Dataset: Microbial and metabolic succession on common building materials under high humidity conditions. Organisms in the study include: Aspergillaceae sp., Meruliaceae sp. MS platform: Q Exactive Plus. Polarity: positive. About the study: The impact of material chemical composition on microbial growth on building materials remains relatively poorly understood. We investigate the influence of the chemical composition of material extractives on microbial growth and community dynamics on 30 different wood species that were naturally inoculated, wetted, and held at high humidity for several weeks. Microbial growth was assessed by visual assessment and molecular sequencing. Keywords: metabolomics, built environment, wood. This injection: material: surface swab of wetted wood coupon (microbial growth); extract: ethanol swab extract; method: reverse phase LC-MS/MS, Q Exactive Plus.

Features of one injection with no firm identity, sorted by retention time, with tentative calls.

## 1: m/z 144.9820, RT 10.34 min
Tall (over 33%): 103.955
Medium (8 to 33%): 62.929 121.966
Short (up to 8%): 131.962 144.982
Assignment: Likely inorganic or metal-containing ion.

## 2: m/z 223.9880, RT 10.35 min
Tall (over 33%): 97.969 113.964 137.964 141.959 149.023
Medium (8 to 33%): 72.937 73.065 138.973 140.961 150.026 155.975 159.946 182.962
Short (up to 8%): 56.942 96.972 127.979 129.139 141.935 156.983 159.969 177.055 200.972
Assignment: Likely inorganic or metal-containing ion.

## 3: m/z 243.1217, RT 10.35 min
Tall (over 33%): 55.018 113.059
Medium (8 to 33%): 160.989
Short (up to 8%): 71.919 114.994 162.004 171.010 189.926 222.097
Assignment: By mass alone: 113.059 C6H9O2+, 55.018 C3H3O+. Formula candidates: C12H19O5+, score 0.10.

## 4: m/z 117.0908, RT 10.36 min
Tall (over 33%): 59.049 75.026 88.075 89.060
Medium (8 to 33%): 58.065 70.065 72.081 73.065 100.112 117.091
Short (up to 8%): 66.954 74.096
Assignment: Losses from the precursor: C2H4 to 89.060. By mass alone: 89.060 C4H9O2+, 88.075 C4H10NO+, 73.065 C4H9O+, 72.081 C4H10N+, 70.065 C4H8N+, 59.049 C3H7O+, 58.065 C3H8N+.

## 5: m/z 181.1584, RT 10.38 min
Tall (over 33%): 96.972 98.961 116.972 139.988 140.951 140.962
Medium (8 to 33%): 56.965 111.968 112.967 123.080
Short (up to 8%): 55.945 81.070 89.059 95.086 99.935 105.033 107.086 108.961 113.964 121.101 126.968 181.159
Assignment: Ion formula probably C12H21O+. Another ion of the same compound would help confirm this. Much of the strong signal is not assigned to this ion.

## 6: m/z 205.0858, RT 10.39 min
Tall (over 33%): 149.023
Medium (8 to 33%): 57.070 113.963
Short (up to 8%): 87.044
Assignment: [M+H-H2O]+ of C12H14O4, probably Monobutyl phthalate, CCCCOC(=O)c1ccccc1C(=O)O.
Candidates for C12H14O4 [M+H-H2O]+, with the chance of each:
Monobutyl phthalate, CCCCOC(=O)c1ccccc1C(=O)O, p=0.73
something else, p=0.27
Peak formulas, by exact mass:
m/z 149.023 C8H5O3+ from *C(=O)c1ccccc1C(=O)O
m/z 87.044 C4H7O2+
m/z 57.070 C4H9+ from *CCCC

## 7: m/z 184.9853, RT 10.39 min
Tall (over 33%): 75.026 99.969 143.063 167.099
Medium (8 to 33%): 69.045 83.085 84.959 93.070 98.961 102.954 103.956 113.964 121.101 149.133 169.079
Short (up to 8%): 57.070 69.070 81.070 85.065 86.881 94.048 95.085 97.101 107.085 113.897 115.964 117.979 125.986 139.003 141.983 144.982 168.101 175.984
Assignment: Unassigned.

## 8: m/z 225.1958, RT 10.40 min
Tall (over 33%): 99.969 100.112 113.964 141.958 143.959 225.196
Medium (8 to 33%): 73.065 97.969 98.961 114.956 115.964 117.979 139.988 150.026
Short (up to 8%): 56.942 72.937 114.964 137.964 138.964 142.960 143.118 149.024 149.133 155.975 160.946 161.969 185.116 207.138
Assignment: Ion formula probably C13H25N2O+. Much of the strong signal is not assigned to this ion.

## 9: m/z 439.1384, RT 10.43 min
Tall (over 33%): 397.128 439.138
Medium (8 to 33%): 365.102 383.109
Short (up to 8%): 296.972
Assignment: Tentatively Kotanin, COc1cc(C)c2c(OC)cc(=O)oc2c1-c1c(OC)cc(C)c2c(OC)cc(=O)oc12 or a related isomer (C24H22O8, [M+H]+).
Candidates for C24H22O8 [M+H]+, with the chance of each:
Kotanin, COc1cc(C)c2c(OC)cc(=O)oc2c1-c1c(OC)cc(C)c2c(OC)cc(=O)oc12, p=0.22
something else, p=0.78
Peak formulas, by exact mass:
m/z 439.138 precursor
m/z 397.128 C22H21O7+ (loss of C2H2O)
m/z 365.102 C21H17O6+ (loss of C3H6O2)

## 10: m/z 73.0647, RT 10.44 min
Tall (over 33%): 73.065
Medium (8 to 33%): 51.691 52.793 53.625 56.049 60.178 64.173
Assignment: Ion formula C4H9O+; adduct and structure open. This scan alone may not settle the call.

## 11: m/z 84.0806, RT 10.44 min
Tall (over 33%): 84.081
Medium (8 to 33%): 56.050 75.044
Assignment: C5H10N+; most likely C5H9N as [M+H]+. No structure assigned. This scan alone may not settle the call.
Peak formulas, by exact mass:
m/z 84.081 precursor
m/z 56.050 C3H6N+ (loss of C2H4)

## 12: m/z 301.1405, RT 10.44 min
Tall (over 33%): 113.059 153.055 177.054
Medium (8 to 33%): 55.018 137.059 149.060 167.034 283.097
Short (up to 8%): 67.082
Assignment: Ion formula probably C16H22NaO4+. This scan alone may not settle the call.
Peak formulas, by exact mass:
m/z 177.054 C10H9O3+
m/z 167.034 C8H7O4+
m/z 153.055 C8H9O3+
m/z 149.060 C9H9O2+
m/z 137.059 C8H9O2+
m/z 113.059 C6H9O2+
m/z 55.018 C3H3O+

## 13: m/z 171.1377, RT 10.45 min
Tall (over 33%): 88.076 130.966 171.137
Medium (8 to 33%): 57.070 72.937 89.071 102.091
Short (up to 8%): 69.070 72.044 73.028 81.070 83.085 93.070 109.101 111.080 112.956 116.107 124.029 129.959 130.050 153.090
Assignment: C10H19O2+; most likely C10H18O2 as [M+H]+. No structure assigned.

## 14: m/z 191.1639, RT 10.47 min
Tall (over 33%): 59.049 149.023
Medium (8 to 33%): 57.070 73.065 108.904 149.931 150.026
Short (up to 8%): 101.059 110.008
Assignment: C10H23O3+; most likely C10H22O3 as [M+H]+. No structure assigned. Much of the strong signal is not assigned to this ion.

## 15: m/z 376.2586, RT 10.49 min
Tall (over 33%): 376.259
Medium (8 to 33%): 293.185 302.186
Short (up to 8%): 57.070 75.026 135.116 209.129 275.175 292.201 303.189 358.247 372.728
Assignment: [M+H]+ of C21H33N3O3, probably CC(C)(C)C(=O)Nc1cc(NC(=O)C(C)(C)C)cc(NC(=O)C(C)(C)C)c1. Class: Benzene and substituted derivatives.
Candidates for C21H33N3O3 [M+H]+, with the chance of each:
CC(C)(C)C(=O)Nc1cc(NC(=O)C(C)(C)C)cc(NC(=O)C(C)(C)C)c1, p=0.76
something else, p=0.24
Peak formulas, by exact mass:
m/z 376.259 precursor
m/z 358.247 C21H32N3O2+ (loss of H2O)
m/z 302.186 C17H24N3O2+ (loss of C4H10O)
m/z 293.185 C16H25N2O3+ (loss of C5H9N)
m/z 292.201 C16H26N3O2+ from *Nc1cc(NC(=O)C(C)(C)C)cc(NC(=O)C(C)(C)C)c1
m/z 275.175 C16H23N2O2+ from *c1cc(NC(=O)C(C)(C)C)cc(NC(=O)C(C)(C)C)c1
m/z 209.129 C11H17N2O2+
m/z 135.116 C10H15+
m/z 57.070 C4H9+ from *C(C)(C)C

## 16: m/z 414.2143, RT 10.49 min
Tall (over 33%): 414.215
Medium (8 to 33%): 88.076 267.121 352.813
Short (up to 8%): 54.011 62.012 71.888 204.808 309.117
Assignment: Ion formula probably C21H33KN3O3+. Another ion of the same compound would help confirm this.
